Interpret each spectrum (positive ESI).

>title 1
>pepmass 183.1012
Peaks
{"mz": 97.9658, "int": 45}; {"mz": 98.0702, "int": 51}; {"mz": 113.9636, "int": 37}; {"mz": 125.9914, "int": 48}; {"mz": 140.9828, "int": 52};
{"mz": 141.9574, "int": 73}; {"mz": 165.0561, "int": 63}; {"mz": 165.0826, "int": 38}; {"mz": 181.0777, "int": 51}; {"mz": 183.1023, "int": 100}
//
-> Tentative composition C10H15O3+. This spectrum alone may not be enough to confirm it. Much of the strong signal is not assigned to this ion. Observed at 109 s.

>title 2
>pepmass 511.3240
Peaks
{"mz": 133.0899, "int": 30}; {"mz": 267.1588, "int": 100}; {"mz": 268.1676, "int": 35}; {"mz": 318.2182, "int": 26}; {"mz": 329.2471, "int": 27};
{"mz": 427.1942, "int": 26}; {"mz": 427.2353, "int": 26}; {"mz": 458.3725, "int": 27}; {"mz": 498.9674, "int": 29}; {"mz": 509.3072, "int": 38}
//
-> Tentative composition C26H48NaO8+. Another ion of the same compound would help confirm this. Much of the strong signal is not assigned to this ion. Observed at 347 s.

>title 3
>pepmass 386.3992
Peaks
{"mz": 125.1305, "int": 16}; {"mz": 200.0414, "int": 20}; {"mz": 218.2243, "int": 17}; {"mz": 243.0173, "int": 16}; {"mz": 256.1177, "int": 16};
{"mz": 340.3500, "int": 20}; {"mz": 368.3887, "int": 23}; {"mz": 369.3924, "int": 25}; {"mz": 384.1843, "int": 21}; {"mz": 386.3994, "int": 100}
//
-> Tentative composition C24H52NO2+. A better scan would help confirm this. Much of the strong signal is not assigned to this ion. Observed at 447 s.

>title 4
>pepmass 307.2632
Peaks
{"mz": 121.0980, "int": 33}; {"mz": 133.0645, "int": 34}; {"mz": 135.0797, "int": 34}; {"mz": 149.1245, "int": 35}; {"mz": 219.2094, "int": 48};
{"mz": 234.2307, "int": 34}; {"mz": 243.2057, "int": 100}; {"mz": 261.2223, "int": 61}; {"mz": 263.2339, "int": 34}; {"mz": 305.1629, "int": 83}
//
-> Tentative composition C20H35O2+. Much of the strong signal is not assigned to this ion. Observed at 453 s.

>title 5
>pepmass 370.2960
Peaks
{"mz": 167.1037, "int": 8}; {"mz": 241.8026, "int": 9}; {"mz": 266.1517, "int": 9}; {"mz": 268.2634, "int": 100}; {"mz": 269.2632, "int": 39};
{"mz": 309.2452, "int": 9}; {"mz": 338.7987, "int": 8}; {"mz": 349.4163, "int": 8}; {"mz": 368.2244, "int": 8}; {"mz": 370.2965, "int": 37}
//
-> Tentative composition C21H40NO4+. Estimated probability 0.57. Observed at 324 s.
Peaks:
- 268.2634: C17H34NO+
- 309.2452: C19H33O3+ (loss of C2H7NO)
- 370.2965: C21H40NO4+ (precursor)

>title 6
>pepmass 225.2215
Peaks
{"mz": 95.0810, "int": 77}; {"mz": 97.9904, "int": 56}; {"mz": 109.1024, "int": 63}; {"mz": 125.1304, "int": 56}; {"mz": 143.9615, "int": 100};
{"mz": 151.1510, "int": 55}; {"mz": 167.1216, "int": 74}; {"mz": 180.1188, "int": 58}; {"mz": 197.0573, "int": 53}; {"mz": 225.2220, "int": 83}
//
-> Tentative composition C15H29O+. Another ion of the same compound would help confirm this. Much of the strong signal is not assigned to this ion. Observed at 449 s.

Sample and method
Source: Homo sapiens
Instrument: maXis
Sample metadata: clinical group: healthy; method: electrospray ionization (positive), C18 reverse phase, maXis Impact; material: skin swab; extract: ethanol-water (1:1)
Project: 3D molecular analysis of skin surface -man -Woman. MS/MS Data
